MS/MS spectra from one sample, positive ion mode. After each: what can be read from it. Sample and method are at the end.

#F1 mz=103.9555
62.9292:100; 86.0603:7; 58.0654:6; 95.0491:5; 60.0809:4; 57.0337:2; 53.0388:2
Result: Formula: undetermined. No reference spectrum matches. Retention time: 270 s. CE 53.

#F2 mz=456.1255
160.0427:100 [C6H10NO2S+]; 176.0706:36 [C10H10NO2+]; 91.0543:36 [C7H7+]; 114.0373:27 [C5H8NS+]; 122.0271:15 [C3H8NO2S+]; 217.0641:14; 70.0652:12 [C4H8N+]; 87.0264:10 [C4H7S+]; 120.0809:9 [C8H10N+]; 220.0425:8 [C11H10NO2S+]; 335.1058:8 [C16H19N2O4S+]; 297.0900:6 [C13H17N2O4S+]; 279.0797:5 [C13H15N2O3S+]; 161.0458:5
Result: C19H26N3O6S2+; most likely C19H25N3O6S2 as [M+H]+. No structure assigned. Class: Carboxylic acids and derivatives. Retention time: 268 s. CE 53.
Ranked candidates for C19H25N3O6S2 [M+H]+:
  benzylpenicilloyl-cysteine, CC1(C)SC(C(NC(=O)Cc2ccccc2)C(=O)NC(CS)C(=O)O)NC1C(=O)O, p=0.47
  not listed, p=0.53

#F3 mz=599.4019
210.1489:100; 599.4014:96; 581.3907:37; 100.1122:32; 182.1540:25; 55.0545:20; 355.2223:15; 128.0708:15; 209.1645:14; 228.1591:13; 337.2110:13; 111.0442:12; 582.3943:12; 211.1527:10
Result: Mass differences fit H2O to 581.3907. Candidate ion formulas, none certain: C30H55N4O8+ 0.78. If right, neutral C30H54N4O8, [M+H]+. Assuming C30H55N4O8+: fragment formulas: 581.3907 C30H53N4O7+, 355.2223 C18H31N2O5+, 228.1591 C12H22NO3+, 210.1489 C12H20NO2+, 209.1645 C12H21N2O+, 182.1540 C11H20NO+, 128.0708 C6H10NO2+, 111.0442 C6H7O2+, 100.1122 C6H14N+, 55.0545 C4H7+. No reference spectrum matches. Retention time: 269 s. CE 53.

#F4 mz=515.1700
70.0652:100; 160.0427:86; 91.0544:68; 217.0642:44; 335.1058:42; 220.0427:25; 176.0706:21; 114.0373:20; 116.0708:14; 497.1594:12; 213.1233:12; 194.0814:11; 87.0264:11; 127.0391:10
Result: Mass differences fit H2O to 497.1594, C6H12O6 to 335.1058. Fragments with one fitting formula: 127.0391 C6H7O3+, 116.0708 C5H10NO2+, 91.0544 C7H7+, 70.0652 C4H8N+. Candidate ion formulas, none certain: C22H31N2O10S+ 0.40. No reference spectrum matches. Retention time: 269 s. CE 53.

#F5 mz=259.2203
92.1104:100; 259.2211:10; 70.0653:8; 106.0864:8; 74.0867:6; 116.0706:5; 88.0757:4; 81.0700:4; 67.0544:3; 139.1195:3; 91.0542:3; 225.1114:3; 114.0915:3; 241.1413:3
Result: Fragments with one fitting formula: 70.0653 C4H8N+. Formula: undetermined. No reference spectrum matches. Retention time: 267 s. CE 53.

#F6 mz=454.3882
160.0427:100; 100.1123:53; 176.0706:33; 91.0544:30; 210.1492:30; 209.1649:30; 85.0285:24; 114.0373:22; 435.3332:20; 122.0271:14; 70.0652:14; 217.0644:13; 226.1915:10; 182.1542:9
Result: Fragments with one fitting formula: 100.1123 C6H14N+, 91.0544 C7H7+, 85.0285 C4H5O2+, 70.0652 C4H8N+. Formula: undetermined. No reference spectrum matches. The spectrum may be mixed. Retention time: 269 s. CE 53.

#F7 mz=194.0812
91.0543:100 [C7H7+]; 76.0394:45 [C2H6NO2+]; 92.0577:8; 65.0387:5 [C5H5+]; 89.0598:3
Result: Tentatively Phenylacetylglycine, O=C(O)CNC(=O)Cc1ccccc1 or a related isomer (C10H11NO3, [M+H]+). Class: Carboxylic acids and derivatives. Retention time: 270 s. CE 53.
Ranked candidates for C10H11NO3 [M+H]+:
  Phenylacetylglycine, O=C(O)CNC(=O)Cc1ccccc1, p=0.46
  not listed, p=0.54

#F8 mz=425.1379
160.0426:100 [C6H10NO2S+]; 85.0285:79 [C4H5O2+]; 91.0543:42 [C7H7+]; 217.0641:23; 114.0373:22 [C5H8NS+]; 70.0652:17 [C4H8N+]; 220.0425:14 [C11H10NO2S+]; 335.1057:12 [C16H19N2O4S+]; 60.0810:10 [C3H10N+]; 87.0264:9 [C4H7S+]; 176.0708:9 [C10H10NO2+]; 116.0707:7 [C5H10NO2+]; 148.0606:6 [C5H10NO4+]; 425.1368:6 [C19H25N2O7S+ (precursor)]
Result: Best ion formula, uncertain: C19H25N2O7S+. This spectrum alone may not be enough to confirm it. Retention time: 268 s. CE 53.
Ranked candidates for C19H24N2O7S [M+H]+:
  Furbucillin, CC(C)CC(OC(=O)c1ccco1)C(=O)NC1C(=O)N2C1SC(C)(C)C2C(=O)O, p=0.48
  not listed, p=0.52

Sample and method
Acquired on: Thermo Q Exactive Orbitrap
Study design: Ovarian cancer cell lines OVCAR-5 and CaOV3 and their carboplatin-resistant derivatives were compared by untargeted metabolomics to find features of chemoresistance. Media-only controls, extraction blanks and pooled QCs were also run.
Sample: run type: pooled QC; method: MS/MS positive mode; material: Cultured cells; chromatography: HILIC; SeQuant ZIC-pHILIC (150 x 4.2 mm, 5 um)
Project: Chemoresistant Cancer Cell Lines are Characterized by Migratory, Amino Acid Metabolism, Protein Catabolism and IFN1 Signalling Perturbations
